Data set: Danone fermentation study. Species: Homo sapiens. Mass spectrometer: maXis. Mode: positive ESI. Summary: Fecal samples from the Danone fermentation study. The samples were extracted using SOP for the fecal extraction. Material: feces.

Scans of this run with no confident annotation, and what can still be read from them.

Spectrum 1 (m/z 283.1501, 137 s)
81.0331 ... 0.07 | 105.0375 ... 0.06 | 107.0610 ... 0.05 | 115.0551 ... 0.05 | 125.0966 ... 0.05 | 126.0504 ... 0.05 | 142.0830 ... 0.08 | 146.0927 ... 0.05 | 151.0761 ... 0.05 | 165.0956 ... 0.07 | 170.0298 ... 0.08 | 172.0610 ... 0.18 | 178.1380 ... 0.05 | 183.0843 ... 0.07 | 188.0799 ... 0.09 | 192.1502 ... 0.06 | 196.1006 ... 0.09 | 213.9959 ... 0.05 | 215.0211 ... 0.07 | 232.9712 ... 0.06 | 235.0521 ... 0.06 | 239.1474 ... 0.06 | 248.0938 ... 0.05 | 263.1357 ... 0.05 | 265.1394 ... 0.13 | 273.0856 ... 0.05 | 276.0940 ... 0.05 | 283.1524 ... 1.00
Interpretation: Precursor loses H2O to 265.1394. Small ions: 81.0331 C5H5O+.

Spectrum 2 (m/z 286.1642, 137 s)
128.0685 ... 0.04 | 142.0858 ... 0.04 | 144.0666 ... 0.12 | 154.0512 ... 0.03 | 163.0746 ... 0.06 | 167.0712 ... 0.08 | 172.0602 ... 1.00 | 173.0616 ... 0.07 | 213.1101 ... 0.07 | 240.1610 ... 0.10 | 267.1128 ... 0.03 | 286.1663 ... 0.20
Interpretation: Likely formula C14H23NO5 ([M+H]+, ion C14H24NO5+). This scan alone may not settle the call.
Peak assignments: m/z 172.0602 C7H10NO4+; m/z 286.1663 C14H24NO5+ precursor

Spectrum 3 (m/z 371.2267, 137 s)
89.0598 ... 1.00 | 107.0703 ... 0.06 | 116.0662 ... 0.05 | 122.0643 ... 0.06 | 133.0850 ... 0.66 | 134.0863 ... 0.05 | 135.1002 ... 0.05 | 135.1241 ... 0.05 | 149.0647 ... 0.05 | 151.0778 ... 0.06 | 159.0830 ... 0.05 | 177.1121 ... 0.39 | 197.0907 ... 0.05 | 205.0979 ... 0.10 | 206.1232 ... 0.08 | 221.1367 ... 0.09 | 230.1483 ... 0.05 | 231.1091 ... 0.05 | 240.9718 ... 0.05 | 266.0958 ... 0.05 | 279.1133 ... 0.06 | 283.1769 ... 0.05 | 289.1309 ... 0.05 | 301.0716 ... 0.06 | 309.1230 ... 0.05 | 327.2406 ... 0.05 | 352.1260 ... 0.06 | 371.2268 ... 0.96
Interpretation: Ion formula probably C16H35O9+.
Peak assignments: m/z 89.0598 C4H9O2+; m/z 107.0703 C4H11O3+; m/z 133.0850 C6H13O3+; m/z 177.1121 C8H17O4+; m/z 371.2268 C16H35O9+ precursor

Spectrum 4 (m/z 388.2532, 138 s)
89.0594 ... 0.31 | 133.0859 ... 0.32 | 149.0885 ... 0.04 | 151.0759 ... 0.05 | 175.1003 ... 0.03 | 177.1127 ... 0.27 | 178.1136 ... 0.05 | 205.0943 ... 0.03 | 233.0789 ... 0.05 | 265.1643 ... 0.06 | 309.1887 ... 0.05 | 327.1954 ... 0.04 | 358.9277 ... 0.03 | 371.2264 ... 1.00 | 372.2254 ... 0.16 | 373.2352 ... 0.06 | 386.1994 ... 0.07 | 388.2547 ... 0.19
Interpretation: [M+NH4]+ of C16H34O9, probably Octaethylene glycol, OCCOCCOCCOCCOCCOCCOCCOCCO. This scan alone may not settle the call.
Peak assignments: m/z 89.0594 C4H9O2+; m/z 133.0859 C6H13O3+; m/z 151.0759 C9H11O2+; m/z 177.1127 C8H17O4+; m/z 371.2264 C16H35O9+; m/z 388.2547 C16H38NO9+ precursor
Possible structures for C16H34O9 [M+NH4]+ (probability): 78% Octaethylene glycol, OCCOCCOCCOCCOCCOCCOCCOCCO; 22% something else

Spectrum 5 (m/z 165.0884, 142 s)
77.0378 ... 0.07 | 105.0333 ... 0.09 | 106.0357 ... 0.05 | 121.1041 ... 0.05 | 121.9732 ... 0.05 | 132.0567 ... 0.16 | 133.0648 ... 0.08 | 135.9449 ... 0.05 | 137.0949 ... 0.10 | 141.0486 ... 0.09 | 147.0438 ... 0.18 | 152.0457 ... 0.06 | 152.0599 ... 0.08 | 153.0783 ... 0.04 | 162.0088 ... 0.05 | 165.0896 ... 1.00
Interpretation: Ion formula probably C8H14NaO2+. This scan alone may not settle the call.

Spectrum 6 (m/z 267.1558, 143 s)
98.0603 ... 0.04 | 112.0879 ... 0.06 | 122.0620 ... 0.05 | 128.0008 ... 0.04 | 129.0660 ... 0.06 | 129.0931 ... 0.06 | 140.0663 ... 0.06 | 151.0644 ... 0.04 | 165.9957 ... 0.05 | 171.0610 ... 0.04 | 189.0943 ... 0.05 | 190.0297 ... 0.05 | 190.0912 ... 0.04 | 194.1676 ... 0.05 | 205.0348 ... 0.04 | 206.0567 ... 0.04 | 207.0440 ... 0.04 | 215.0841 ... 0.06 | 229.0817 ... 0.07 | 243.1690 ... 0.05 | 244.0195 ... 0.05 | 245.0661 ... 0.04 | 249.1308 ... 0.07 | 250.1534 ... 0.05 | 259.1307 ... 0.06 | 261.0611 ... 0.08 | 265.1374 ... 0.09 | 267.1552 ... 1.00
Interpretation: Ion formula probably C13H24NaO4+. This scan alone may not settle the call.

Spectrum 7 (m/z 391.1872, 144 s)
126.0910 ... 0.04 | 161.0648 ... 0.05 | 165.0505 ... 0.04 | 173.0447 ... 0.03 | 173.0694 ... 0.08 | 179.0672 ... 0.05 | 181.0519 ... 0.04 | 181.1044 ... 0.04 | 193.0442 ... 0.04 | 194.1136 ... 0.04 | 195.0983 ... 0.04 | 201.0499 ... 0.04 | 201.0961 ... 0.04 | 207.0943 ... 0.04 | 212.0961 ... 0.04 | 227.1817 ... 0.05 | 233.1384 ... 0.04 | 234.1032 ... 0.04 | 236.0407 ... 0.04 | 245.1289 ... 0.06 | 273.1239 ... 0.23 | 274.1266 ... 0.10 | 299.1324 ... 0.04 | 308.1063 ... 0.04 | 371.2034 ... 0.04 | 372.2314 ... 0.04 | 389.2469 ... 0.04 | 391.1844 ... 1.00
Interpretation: Precursor loses C6H10O4 to 245.1289. Small ions: 126.0910 C7H12NO+.

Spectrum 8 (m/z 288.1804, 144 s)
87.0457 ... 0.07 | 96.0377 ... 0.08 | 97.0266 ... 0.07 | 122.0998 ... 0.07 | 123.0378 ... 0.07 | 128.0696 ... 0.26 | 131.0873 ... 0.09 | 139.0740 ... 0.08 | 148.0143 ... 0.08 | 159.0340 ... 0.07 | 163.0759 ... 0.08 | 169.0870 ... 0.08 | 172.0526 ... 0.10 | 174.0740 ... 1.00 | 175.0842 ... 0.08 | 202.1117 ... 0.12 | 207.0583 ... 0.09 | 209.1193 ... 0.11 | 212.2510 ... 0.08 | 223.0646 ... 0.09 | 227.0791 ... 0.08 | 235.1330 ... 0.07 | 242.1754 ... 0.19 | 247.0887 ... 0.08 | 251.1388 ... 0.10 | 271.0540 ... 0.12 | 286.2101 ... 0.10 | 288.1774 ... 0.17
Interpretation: Ion formula probably C14H26NO5+. Much of the strong signal is not assigned to this ion.

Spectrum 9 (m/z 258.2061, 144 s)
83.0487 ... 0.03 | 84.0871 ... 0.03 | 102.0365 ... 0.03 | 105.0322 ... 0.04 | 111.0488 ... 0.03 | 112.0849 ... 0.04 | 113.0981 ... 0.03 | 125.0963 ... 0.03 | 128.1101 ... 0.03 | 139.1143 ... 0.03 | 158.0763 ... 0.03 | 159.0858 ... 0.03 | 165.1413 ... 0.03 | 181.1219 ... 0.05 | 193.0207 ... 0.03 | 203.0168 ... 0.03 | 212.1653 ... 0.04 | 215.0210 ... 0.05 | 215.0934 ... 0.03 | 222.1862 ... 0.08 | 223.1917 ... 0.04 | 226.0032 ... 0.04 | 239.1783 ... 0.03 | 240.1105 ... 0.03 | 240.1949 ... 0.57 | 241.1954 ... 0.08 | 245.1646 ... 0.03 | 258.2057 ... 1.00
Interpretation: Likely formula C14H27NO3 ([M+H]+, ion C14H28NO3+).
Peak assignments: m/z 83.0487 C5H7O+; m/z 125.0963 C8H13O+; m/z 181.1219 C11H17O2+; m/z 240.1949 C14H26NO2+; m/z 258.2057 C14H28NO3+ precursor

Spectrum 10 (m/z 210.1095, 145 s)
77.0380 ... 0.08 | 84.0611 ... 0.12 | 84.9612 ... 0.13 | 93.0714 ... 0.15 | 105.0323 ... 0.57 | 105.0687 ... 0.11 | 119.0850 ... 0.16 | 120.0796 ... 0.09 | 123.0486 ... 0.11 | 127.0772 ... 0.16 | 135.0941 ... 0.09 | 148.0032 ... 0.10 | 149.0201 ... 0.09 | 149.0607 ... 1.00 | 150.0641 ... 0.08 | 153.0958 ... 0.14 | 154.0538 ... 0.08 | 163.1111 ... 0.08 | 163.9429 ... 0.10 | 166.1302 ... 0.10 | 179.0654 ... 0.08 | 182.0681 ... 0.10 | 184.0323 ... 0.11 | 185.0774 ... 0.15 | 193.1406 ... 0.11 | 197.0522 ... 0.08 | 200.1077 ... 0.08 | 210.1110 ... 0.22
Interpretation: Unknown.

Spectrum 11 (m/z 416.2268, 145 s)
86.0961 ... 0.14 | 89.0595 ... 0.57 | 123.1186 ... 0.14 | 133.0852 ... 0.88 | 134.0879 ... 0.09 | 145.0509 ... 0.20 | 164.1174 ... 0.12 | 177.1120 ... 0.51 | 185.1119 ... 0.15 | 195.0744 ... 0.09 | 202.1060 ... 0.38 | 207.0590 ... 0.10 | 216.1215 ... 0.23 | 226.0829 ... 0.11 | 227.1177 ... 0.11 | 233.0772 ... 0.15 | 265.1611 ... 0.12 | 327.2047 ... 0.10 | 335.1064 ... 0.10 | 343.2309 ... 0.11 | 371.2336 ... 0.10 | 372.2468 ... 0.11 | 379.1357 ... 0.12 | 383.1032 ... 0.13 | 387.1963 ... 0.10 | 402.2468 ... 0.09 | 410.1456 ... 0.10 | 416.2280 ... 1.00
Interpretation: Likely formula C20H33NO8 ([M+H]+, ion C20H34NO8+). This scan alone may not settle the call.
Peak assignments: m/z 86.0961 C5H12N+; m/z 89.0595 C4H9O2+; m/z 133.0852 C6H13O3+; m/z 177.1120 C8H17O4+; m/z 202.1060 C9H16NO4+; m/z 226.0829 C11H14O5+•; m/z 416.2280 C20H34NO8+ precursor

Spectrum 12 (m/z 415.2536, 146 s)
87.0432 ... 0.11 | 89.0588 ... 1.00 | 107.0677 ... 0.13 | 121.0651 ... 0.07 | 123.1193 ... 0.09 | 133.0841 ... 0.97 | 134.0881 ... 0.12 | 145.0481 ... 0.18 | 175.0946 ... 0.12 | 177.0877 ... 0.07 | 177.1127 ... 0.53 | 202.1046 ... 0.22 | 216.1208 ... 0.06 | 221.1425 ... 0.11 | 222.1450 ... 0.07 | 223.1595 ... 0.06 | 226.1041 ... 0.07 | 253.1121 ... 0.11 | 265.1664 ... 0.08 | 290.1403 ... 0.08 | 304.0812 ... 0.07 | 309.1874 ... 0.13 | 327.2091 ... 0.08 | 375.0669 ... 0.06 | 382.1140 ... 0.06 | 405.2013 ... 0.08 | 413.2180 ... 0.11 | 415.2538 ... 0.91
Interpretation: Ion formula C18H39O10+; adduct and structure open. This scan alone may not settle the call.

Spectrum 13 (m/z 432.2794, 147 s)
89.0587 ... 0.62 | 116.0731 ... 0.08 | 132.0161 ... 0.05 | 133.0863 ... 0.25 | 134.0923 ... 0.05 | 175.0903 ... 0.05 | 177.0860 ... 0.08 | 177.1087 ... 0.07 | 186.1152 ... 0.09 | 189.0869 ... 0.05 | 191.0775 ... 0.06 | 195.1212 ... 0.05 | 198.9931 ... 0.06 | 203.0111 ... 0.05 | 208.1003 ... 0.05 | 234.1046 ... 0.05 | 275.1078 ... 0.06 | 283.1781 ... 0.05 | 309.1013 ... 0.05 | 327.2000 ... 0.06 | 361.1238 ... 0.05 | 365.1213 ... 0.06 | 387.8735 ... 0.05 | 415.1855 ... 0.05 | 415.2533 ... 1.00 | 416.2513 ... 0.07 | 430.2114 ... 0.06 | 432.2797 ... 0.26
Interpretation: Tentatively Nonaethylene glycol, OCCOCCOCCOCCOCCOCCOCCOCCOCCO (C18H38O10, [M+NH4]+). This ion alone may not settle the call.
Peak assignments: m/z 89.0587 C4H9O2+; m/z 133.0863 C6H13O3+; m/z 327.2000 C14H31O8+; m/z 415.2533 C18H39O10+; m/z 432.2797 C18H42NO10+ precursor

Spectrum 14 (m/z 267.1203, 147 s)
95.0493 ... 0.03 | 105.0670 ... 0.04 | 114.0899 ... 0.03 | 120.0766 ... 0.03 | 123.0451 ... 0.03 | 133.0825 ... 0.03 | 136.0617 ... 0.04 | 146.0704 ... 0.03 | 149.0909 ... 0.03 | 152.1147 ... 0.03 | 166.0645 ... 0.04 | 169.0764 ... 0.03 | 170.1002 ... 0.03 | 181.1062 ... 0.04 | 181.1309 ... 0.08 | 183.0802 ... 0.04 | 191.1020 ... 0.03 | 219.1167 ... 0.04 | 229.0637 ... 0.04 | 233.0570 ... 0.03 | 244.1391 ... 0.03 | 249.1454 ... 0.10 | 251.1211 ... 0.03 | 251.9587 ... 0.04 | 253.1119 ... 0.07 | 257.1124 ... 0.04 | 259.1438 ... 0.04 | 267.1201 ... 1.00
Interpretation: Ion formula C12H20NaO5+; adduct and structure open. This ion alone may not settle the call.

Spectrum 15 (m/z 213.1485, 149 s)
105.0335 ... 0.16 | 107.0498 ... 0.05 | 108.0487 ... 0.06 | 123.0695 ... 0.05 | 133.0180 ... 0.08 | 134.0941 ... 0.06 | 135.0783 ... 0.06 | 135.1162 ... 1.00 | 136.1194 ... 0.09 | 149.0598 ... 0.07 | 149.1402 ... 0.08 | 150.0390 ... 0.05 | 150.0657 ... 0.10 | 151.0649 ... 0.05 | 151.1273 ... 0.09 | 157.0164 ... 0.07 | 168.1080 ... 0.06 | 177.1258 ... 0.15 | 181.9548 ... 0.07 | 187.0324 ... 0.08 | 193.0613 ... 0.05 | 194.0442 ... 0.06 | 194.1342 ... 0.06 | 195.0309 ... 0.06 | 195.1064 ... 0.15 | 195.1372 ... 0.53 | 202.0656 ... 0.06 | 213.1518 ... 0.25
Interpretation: Likely formula C12H20O3 ([M+H]+, ion C12H21O3+).
Peak assignments: m/z 105.0335 C7H5O+; m/z 107.0498 C7H7O+; m/z 135.1162 C10H15+; m/z 195.1372 C12H19O2+
Possible structures for C12H20O3 [M+H]+ (probability): 26% Dihydrojasmonic Acid, CCCCCC1C(=O)CCC1CC(=O)O; 4% 6-hexyl-5-methyloxane-2,4-dione, CCCCCCC1OC(=O)CC(=O)C1C; 3% CC12CCC(CC(=O)O)(CC1O)C2(C)C; 67% something else

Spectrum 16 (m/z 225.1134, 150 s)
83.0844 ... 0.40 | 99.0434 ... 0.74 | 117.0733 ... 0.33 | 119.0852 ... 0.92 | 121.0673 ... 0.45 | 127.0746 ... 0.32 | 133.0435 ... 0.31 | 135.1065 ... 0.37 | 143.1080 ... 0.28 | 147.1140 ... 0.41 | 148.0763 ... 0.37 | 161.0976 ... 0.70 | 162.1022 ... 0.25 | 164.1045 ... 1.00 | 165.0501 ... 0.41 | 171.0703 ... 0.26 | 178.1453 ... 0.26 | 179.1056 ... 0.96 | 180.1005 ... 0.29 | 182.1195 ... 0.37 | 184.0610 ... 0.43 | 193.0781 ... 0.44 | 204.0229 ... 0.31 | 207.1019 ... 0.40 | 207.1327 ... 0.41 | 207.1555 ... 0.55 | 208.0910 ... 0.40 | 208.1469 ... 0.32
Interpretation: Precursor loses H2O to 207.1019, CH2O2 + H2O to 161.0976. Small ions: 119.0852 C9H11+.

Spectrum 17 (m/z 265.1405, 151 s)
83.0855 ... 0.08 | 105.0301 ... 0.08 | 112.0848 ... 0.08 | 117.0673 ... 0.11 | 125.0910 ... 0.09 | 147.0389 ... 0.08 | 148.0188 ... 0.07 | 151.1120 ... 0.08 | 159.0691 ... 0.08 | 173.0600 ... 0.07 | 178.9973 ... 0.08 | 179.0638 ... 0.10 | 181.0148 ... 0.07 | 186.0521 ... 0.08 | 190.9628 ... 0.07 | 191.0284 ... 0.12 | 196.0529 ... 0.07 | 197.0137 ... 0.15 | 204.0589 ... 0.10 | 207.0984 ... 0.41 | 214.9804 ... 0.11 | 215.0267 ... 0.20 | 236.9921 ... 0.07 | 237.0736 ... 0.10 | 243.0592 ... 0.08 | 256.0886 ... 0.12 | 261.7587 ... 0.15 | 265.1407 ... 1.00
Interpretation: Ion formula probably C13H22NaO4+. This scan alone may not settle the call.

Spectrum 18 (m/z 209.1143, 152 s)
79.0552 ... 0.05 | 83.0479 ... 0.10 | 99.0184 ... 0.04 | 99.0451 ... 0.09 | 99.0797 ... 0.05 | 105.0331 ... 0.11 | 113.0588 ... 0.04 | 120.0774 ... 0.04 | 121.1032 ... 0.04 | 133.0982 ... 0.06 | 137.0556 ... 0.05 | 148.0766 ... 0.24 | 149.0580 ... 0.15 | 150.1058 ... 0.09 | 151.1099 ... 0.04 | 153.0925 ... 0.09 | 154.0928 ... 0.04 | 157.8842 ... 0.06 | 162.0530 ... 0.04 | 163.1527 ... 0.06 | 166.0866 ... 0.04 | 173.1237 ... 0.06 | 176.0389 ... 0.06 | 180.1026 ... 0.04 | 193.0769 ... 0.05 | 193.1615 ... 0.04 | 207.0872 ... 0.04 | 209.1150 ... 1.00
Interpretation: Ion formula probably C10H18NaO3+. This scan alone may not settle the call.

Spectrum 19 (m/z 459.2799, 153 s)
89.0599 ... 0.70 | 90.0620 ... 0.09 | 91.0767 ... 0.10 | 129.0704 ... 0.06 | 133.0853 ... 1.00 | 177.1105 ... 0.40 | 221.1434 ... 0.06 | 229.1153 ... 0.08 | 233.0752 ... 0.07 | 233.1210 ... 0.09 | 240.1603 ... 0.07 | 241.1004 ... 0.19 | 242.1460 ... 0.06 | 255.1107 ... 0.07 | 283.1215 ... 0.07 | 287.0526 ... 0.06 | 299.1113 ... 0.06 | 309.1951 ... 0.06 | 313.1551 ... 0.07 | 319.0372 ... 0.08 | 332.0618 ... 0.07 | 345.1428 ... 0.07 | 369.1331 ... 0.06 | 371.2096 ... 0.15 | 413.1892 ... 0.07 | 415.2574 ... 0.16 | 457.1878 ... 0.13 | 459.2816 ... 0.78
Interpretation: [M+H]+ of C20H42O11, probably decaethylene glycol, OCCOCCOCCOCCOCCOCCOCCOCCOCCOCCO. Likely class: Organooxygen compounds.
Peak assignments: m/z 89.0599 C4H9O2+; m/z 129.0704 C10H9+; m/z 133.0853 C6H13O3+; m/z 459.2816 C20H43O11+ precursor
Possible structures for C20H42O11 [M+H]+ (probability): 82% decaethylene glycol, OCCOCCOCCOCCOCCOCCOCCOCCOCCOCCO; 18% something else
